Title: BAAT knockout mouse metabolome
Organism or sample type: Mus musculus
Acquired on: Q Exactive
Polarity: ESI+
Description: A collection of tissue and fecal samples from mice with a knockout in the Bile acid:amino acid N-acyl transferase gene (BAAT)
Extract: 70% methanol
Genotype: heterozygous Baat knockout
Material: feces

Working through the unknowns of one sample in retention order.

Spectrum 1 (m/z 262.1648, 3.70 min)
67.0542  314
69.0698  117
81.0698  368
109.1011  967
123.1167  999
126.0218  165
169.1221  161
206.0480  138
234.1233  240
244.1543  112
C12H24NO5+; most likely C12H23NO5 as [M+H]+. No structure assigned. Estimated probability 0.83.
Peaks:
  244.1543: C12H22NO4+
  169.1221: C10H17O2+
  123.1167: C9H15+
  109.1011: C8H13+
  81.0698: C6H9+
  69.0698: C5H9+
  67.0542: C5H7+

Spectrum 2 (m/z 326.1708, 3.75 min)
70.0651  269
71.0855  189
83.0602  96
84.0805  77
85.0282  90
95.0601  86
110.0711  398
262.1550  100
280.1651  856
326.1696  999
The ion is C15H24N3O5+. A better scan would help confirm this. Estimated probability 0.94.
Peaks:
  326.1696: precursor
  280.1651: C14H22N3O3+
  262.1550: C14H20N3O2+
  110.0711: C5H8N3+
  95.0601: C5H7N2+
  85.0282: C4H5O2+
  84.0805: C5H10N+
  83.0602: C4H7N2+
  71.0855: C5H11+
  70.0651: C4H8N+

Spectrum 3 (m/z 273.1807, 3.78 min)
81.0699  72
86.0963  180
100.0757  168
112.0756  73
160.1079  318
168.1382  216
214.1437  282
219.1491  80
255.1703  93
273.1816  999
Best ion formula, uncertain: C13H25N2O4+. Estimated probability 0.53.
Peaks:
  273.1816: precursor
  255.1703: C13H23N2O3+
  219.1491: C13H19N2O+
  214.1437: C11H20NO3+
  168.1382: C10H18NO+
  112.0756: C6H10NO+
  100.0757: C5H10NO+
  86.0963: C5H12N+
  81.0699: C6H9+

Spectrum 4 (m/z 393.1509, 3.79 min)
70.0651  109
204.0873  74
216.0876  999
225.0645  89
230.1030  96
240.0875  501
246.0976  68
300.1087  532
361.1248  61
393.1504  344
Tentatively COC(=O)NC(C(=O)OC)C(O)Cc1c(C)nc2n(C)c3nc[nH]c3c(=O)n12 (C16H20N6O6, [M+H]+). Class: Carboxylic acids and derivatives. Estimated probability 0.65.
Possible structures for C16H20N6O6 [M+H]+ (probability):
  COC(=O)NC(C(=O)OC)C(O)Cc1c(C)nc2n(C)c3nc[nH]c3c(=O)n12 0.65
  COC(=O)NC(CC(O)c1c(C)nc2n(C)c3nc[nH]c3c(=O)n12)C(=O)OC (in silico) 0.03
  not listed 0.32
Peaks:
  393.1504: precursor
  361.1248: C15H17N6O5+
  300.1087: C14H14N5O3+
  240.0875: C12H10N5O+
  216.0876: C10H10N5O+
  70.0651: C4H8N+

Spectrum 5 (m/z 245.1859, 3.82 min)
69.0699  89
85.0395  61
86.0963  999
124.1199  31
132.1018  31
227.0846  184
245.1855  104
Tentatively H-Leu-Ile-OH, CCC(C)C(NC(=O)C(N)CC(C)C)C(=O)O or a related isomer (C12H24N2O3, [M+H]+). Class: Carboxylic acids and derivatives. Estimated probability 0.51.
Possible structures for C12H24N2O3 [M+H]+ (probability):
  Isoleucylisoleucine, CCC(C)C(N)C(=O)NC(C(=O)O)C(C)CC 0.06
  Leucylleucine, CC(C)CC(N)C(=O)NC(CC(C)C)C(=O)O 0.05
  H-Leu-Ile-OH, CCC(C)C(NC(=O)C(N)CC(C)C)C(=O)O 0.05
  H-Ile-Leu-OH, CCC(C)C(N)C(=O)NC(CC(C)C)C(=O)O 0.04
  not listed 0.80
Peaks:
  245.1855: precursor
  86.0963: C5H12N+
  85.0395: C3H5N2O+
  69.0699: C5H9+

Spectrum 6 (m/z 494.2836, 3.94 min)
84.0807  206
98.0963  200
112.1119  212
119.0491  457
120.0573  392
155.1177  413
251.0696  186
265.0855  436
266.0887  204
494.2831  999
Best ion formula, uncertain: C28H37N4O4+. The selected precursor is its M+1 isotope peak. Estimated probability 0.73.

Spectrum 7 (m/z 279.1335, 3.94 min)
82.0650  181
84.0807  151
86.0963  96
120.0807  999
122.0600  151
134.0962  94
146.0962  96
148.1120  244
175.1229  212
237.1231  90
Best ion formula, uncertain: C14H19N2O4+. Estimated probability 0.52.
Peaks:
  237.1231: C12H17N2O3+
  175.1229: C11H15N2+
  148.1120: C10H14N+
  146.0962: C10H12N+
  134.0962: C9H12N+
  122.0600: C7H8NO+
  120.0807: C8H10N+
  86.0963: C5H12N+
  84.0807: C5H10N+
  82.0650: C5H8N+

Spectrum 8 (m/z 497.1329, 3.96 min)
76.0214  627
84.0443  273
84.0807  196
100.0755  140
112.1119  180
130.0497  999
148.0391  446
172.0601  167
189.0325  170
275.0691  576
Best ion formula, uncertain: C20H25N4O9S+. Estimated probability 0.57.
Peaks:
  172.0601: C7H10NO4+
  148.0391: C8H6NO2+
  130.0497: C5H8NO3+
  112.1119: C7H14N+
  100.0755: C5H10NO+
  84.0807: C5H10N+
  84.0443: C4H6NO+
  76.0214: C2H6NS+

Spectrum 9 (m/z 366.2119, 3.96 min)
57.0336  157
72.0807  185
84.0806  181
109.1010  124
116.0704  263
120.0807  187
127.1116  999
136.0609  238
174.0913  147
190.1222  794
Tentative formulas, best first: C16H32NO8+, score 0.56. If C16H32NO8+: assigned ions: 190.1222 C12H16NO+, 174.0913 C11H12NO+, 127.1116 C8H15O+, 109.1010 C8H13+, 57.0336 C3H5O+. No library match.

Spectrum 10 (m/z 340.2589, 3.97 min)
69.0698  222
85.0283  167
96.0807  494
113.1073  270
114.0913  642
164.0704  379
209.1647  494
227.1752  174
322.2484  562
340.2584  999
[M+H]+ of C18H33N3O3, probably O=C1CCCCCNC(=O)CCCCCNC(=O)CCCCCN1. Class: Lactams. Estimated probability 0.73.
Possible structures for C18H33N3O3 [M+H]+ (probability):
  O=C1CCCCCNC(=O)CCCCCNC(=O)CCCCCN1 0.73
  not listed 0.27
Peaks:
  340.2584: precursor
  322.2484: C18H32N3O2+
  227.1752: C12H23N2O2+
  209.1647: C12H21N2O+
  164.0704: C9H10NO2+
  114.0913: C6H12NO+
  113.1073: C6H13N2+
  96.0807: C6H10N+
  85.0283: C4H5O2+
  69.0698: C5H9+

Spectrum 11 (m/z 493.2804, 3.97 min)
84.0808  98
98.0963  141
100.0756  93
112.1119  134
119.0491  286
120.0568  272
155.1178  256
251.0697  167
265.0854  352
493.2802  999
C28H37N4O4+; most likely C28H36N4O4 as [M+H]+. No structure assigned. Estimated probability 0.77.
Possible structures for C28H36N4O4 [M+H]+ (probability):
  O=C1C2c3cc(ccc3OC2c2ccc(O)cc2)C2CC(O)=NCCCN1CCCCNCCCN2 0.24
  O=C1CC2NCCCNCCCCN(CCCN1)C(=O)C=Cc1ccc(O)c(c1)Oc1ccc2cc1 0.20
  O=C1CC2NCCCNCCCCN(CCCN1)C(=O)C1c3c(cccc32)OC1c1ccc(O)cc1 0.06
  O=C1CC2NCCCCNCCCN(CCCN1)C(=O)C1c3cc2ccc3OC1c1ccc(O)cc1 0.03
  not listed 0.47
Peaks:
  493.2802: precursor
  265.0854: C17H13O3+
  251.0697: C16H11O3+
  155.1178: C8H15N2O+
  120.0568: C8H8O+•
  119.0491: C8H7O+
  112.1119: C7H14N+
  100.0756: C5H10NO+
  98.0963: C6H12N+
  84.0808: C5H10N+

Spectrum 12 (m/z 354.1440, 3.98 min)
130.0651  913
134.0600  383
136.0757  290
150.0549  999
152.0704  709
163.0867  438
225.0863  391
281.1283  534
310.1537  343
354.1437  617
C19H20N3O4+; most likely C19H19N3O4 as [M+H]+. No structure assigned. Estimated probability 0.88.
Possible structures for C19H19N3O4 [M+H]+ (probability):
  Cc1ncc(CO)c(C2NC(C(=O)O)Cc3c2[nH]c2ccccc32)c1O 0.46
  Cc1ncc(CO)c(C=NC(Cc2c[nH]c3ccccc23)C(=O)O)c1O 0.09
  O=C(O)C1=CC(=CC=NC(Cc2c[nH]c3ccccc23)C(=O)O)CCN1 0.03
  not listed 0.42
Peaks:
  354.1437: precursor
  310.1537: C18H20N3O2+
  281.1283: C17H17N2O2+
  225.0863: C10H13N2O4+
  163.0867: C9H11N2O+
  152.0704: C8H10NO2+
  150.0549: C8H8NO2+
  136.0757: C8H10NO+
  134.0600: C8H8NO+
  130.0651: C9H8N+

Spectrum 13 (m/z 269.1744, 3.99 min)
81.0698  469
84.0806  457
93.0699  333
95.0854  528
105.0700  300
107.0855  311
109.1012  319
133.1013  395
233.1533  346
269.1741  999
Mass differences fit 2 H2O to 233.1533. Small ions: 133.1013 C10H13+, 109.1012 C8H13+, 107.0855 C8H11+, 105.0700 C8H9+, 95.0854 C7H11+, 93.0699 C7H9+, 84.0806 C5H10N+, 81.0698 C6H9+. No formula scored well. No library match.

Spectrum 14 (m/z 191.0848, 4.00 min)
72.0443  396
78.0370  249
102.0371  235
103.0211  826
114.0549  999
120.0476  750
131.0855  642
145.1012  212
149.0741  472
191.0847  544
Best ion formula, uncertain: C7H15N2O2S+. Estimated probability 0.58.
Possible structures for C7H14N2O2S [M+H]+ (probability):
  S-[2-(3-aminopropanoylamino)ethyl] ethanethioate, CC(=O)SCCNC(=O)CCN 0.10
  CC(=O)NCCC(=O)SCCN (in silico) 0.04
  not listed 0.86
Peaks:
  191.0847: precursor
  149.0741: C5H13N2OS+
  120.0476: C4H10NOS+
  114.0549: C5H8NO2+
  103.0211: C4H7OS+
  102.0371: C4H8NS+
  78.0370: C2H8NS+
  72.0443: C3H6NO+

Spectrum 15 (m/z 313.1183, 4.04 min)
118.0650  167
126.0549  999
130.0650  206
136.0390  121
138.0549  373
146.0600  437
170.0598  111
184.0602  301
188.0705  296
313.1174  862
Tentatively Calipyridone C, Cc1cc(O)cc(=O)n1C(Cc1c[nH]c2ccccc12)C(=O)O (C17H16N2O4, [M+H]+). Estimated probability 0.53.
Possible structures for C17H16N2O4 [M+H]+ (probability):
  Calipyridone C, Cc1cc(O)cc(=O)n1C(Cc1c[nH]c2ccccc12)C(=O)O 0.53
  not listed 0.47
Peaks:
  313.1174: precursor
  188.0705: C11H10NO2+
  184.0602: C8H10NO4+
  170.0598: C11H8NO+
  146.0600: C9H8NO+
  138.0549: C7H8NO2+
  136.0390: C7H6NO2+
  130.0650: C9H8N+
  126.0549: C6H8NO2+
  118.0650: C8H8N+

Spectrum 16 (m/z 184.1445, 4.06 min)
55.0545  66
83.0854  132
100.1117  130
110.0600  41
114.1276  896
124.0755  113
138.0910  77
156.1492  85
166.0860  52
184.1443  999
C9H18N3O+; most likely C9H17N3O as [M+H]+. No structure assigned. Class: Carboxylic acids and derivatives. Estimated probability 0.89.
Possible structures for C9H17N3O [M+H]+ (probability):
  CCCCCC1C(=O)N=C(N)N1C (in silico) 0.16
  not listed 0.84
Peaks:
  184.1443: precursor
  156.1492: C8H18N3+
  138.0910: C8H12NO+
  124.0755: C7H10NO+
  114.1276: C7H16N+
  110.0600: C6H8NO+
  100.1117: C6H14N+
  83.0854: C6H11+
  55.0545: C4H7+

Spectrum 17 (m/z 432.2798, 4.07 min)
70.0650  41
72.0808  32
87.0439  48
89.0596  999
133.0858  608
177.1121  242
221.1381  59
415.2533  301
[M+NH4]+ of C18H38O10, probably Nonaethylene glycol, OCCOCCOCCOCCOCCOCCOCCOCCOCCO. Class: Organooxygen compounds. Estimated probability 0.88.
Possible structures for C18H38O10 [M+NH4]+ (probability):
  Nonaethylene glycol, OCCOCCOCCOCCOCCOCCOCCOCCOCCO 0.88
  not listed 0.12
Peaks:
  415.2533: C18H39O10+
  221.1381: C10H21O5+ from *CCOCCOCCOCCOCCO
  177.1121: C8H17O4+ from *CCOCCOCCOCCO
  133.0858: C6H13O3+ from *CCOCCOCCO
  89.0596: C4H9O2+ from *CCOCCO
  87.0439: C4H7O2+

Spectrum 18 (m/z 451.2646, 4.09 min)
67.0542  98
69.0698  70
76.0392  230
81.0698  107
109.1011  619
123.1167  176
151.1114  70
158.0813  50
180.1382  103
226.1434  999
Small ions: 158.0813 C7H12NO3+, 151.1114 C10H15O+, 123.1167 C9H15+, 109.1011 C8H13+, 81.0698 C6H9+, 76.0392 C2H6NO2+, 69.0698 C5H9+, 67.0542 C5H7+. Tentative formulas, best first: C20H39N2O9+, score 0.47. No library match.

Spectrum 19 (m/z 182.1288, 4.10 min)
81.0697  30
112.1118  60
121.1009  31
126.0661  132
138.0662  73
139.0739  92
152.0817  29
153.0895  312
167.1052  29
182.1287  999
C9H16N3O+; most likely C9H15N3O as [M+H]+. No structure assigned. A better scan would help confirm this. Estimated probability 0.84.
Peaks:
  182.1287: precursor
  153.0895: C7H11N3O+•
  152.0817: C7H10N3O+
  139.0739: C6H9N3O+•
  138.0662: C6H8N3O+
  126.0661: C5H8N3O+
  112.1118: C7H14N+
  81.0697: C6H9+

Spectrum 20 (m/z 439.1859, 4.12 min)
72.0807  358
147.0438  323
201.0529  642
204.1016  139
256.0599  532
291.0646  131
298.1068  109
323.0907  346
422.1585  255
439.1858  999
C24H27N2O6+; most likely C24H26N2O6 as [M+H]+. No structure assigned. A better scan would help confirm this. Estimated probability 0.76.
Peaks:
  439.1858: precursor
  422.1585: C24H24NO6+
  323.0907: C19H15O5+
  298.1068: C17H16NO4+
  291.0646: C18H11O4+
  256.0599: C14H10NO4+
  204.1016: C12H14NO2+
  147.0438: C9H7O2+
  72.0807: C4H10N+

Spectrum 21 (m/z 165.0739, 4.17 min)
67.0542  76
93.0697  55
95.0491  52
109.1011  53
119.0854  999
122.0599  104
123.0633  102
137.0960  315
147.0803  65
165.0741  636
Mass differences fit C2H2O to 123.0633. Small ions: 119.0854 C9H11+, 93.0697 C7H9+, 67.0542 C5H7+. No formula scored well. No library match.

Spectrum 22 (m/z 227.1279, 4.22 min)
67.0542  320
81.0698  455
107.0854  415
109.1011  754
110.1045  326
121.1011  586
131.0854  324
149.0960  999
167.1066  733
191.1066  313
C12H19O4+; most likely C12H18O4 as [M+H]+. No structure assigned. Estimated probability 0.81.
Peaks:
  191.1066: C12H15O2+
  167.1066: C10H15O2+
  149.0960: C10H13O+
  131.0854: C10H11+
  121.1011: C9H13+
  109.1011: C8H13+
  107.0854: C8H11+
  81.0698: C6H9+
  67.0542: C5H7+

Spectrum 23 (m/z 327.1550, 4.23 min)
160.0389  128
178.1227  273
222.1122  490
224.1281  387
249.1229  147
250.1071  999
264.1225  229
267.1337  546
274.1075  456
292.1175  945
C15H23N2O6+; most likely C15H22N2O6 as [M+H]+. No structure assigned. Estimated probability 0.85.
Peaks:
  292.1175: C15H18NO5+
  274.1075: C15H16NO4+
  267.1337: C13H19N2O4+
  264.1225: C14H18NO4+
  250.1071: C13H16NO4+
  249.1229: C13H17N2O3+
  224.1281: C12H18NO3+
  222.1122: C12H16NO3+
  178.1227: C11H16NO+
  160.0389: C9H6NO2+

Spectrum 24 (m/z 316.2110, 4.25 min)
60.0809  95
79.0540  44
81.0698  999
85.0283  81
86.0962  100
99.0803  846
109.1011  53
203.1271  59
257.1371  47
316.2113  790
The ion is C16H30NO5+. A better scan would help confirm this. Estimated probability 0.96.
Peaks:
  316.2113: precursor
  257.1371: C13H21O5+
  203.1271: C10H19O4+
  109.1011: C8H13+
  99.0803: C6H11O+
  86.0962: C5H12N+
  85.0283: C4H5O2+
  81.0698: C6H9+
  79.0540: C6H7+
  60.0809: C3H10N+

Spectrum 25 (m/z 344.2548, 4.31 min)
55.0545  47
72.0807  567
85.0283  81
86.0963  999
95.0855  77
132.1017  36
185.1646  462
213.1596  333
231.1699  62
Tentatively Val-Leu-Ile, CCC(C)C(NC(=O)C(CC(C)C)NC(=O)C(N)C(C)C)C(=O)O or a related isomer (C17H33N3O4, [M+H]+). Class: Polypeptides. Estimated probability 0.51.
Possible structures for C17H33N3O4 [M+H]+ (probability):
  Val-Ile-Ile, CCC(C)C(NC(=O)C(NC(=O)C(N)C(C)C)C(C)CC)C(=O)O 0.06
  Val-Ile-Leu, CCC(C)C(NC(=O)C(N)C(C)C)C(=O)NC(CC(C)C)C(=O)O 0.04
  Val-Leu-Ile, CCC(C)C(NC(=O)C(CC(C)C)NC(=O)C(N)C(C)C)C(=O)O 0.03
  not listed 0.87
Peaks:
  231.1699: C11H23N2O3+
  213.1596: C11H21N2O2+
  185.1646: C10H21N2O+
  95.0855: C7H11+
  86.0963: C5H12N+
  85.0283: C4H5O2+
  72.0807: C4H10N+
  55.0545: C4H7+

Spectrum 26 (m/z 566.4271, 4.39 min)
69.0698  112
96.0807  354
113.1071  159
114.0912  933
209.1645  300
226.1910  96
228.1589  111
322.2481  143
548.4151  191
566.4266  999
Tentatively O=C1CCCCCNC(=O)CCCCCNC(=O)CCCCCNC(=O)CCCCCNC(=O)CCCCCN1 (C30H55N5O5, [M+H]+). Estimated probability 0.56.
Possible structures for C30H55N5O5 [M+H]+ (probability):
  O=C1CCCCCNC(=O)CCCCCNC(=O)CCCCCNC(=O)CCCCCNC(=O)CCCCCN1 0.56
  not listed 0.44
Peaks:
  566.4266: precursor
  548.4151: C30H54N5O4+
  322.2481: C18H32N3O2+
  228.1589: C12H22NO3+
  226.1910: C12H24N3O+
  209.1645: C12H21N2O+
  114.0912: C6H12NO+
  113.1071: C6H13N2+
  96.0807: C6H10N+
  69.0698: C5H9+

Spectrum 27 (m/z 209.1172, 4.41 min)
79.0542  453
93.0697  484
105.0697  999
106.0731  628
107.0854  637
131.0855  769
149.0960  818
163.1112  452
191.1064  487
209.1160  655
Mass differences fit H2O to 191.1064, CH2O2 to 163.1112, C2H4O2 to 149.0960. Small ions: 163.1112 C11H15O+, 149.0960 C10H13O+, 131.0855 C10H11+, 107.0854 C8H11+, 105.0697 C8H9+, 93.0697 C7H9+, 79.0542 C6H7+. No formula scored well. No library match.

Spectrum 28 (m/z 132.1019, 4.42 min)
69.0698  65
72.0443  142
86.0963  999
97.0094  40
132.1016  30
Tentatively Leucine, CC(C)CC(N)C(=O)O or a related isomer (C6H13NO2, [M+H]+). Class: Carboxylic acids and derivatives. Estimated probability 0.68.
Possible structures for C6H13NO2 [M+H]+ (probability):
  Leucine, CC(C)CC(N)C(=O)O 0.68
  Isoleucine, CCC(C)C(N)C(=O)O 0.04
  not listed 0.28
Peaks:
  132.1016: precursor
  86.0963: C5H12N+
  72.0443: C3H6NO+
  69.0698: C5H9+

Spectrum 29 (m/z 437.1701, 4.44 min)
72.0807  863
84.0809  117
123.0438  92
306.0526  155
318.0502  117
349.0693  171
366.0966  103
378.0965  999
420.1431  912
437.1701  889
C24H25N2O6+; most likely C24H24N2O6 as [M+H]+. No structure assigned. Estimated probability 0.86.
Peaks:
  437.1701: precursor
  420.1431: C24H22NO6+
  378.0965: C21H16NO6+
  366.0966: C20H16NO6+
  349.0693: C20H13O6+
  306.0526: C18H10O5+•
  123.0438: C7H7O2+
  84.0809: C5H10N+
  72.0807: C4H10N+

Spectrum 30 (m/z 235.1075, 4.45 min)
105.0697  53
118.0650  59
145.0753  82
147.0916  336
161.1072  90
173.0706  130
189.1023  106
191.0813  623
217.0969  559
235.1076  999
Tentatively 4-(2-hydroxyethyl)-6,7-dimethyl-1H-quinoxaline-2,3-dione, Cc1cc2[nH]c(=O)c(=O)n(CCO)c2cc1C (C12H14N2O3, [M+H]+). Estimated probability 0.57.
Possible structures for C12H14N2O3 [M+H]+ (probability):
  4-(2-hydroxyethyl)-6,7-dimethyl-1H-quinoxaline-2,3-dione, Cc1cc2[nH]c(=O)c(=O)n(CCO)c2cc1C 0.57
  not listed 0.43
Peaks:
  235.1076: precursor
  217.0969: C12H13N2O2+
  191.0813: C10H11N2O2+
  189.1023: C11H13N2O+
  173.0706: C10H9N2O+
  161.1072: C10H13N2+
  147.0916: C9H11N2+
  145.0753: C9H9N2+
  118.0650: C8H8N+
  105.0697: C8H9+
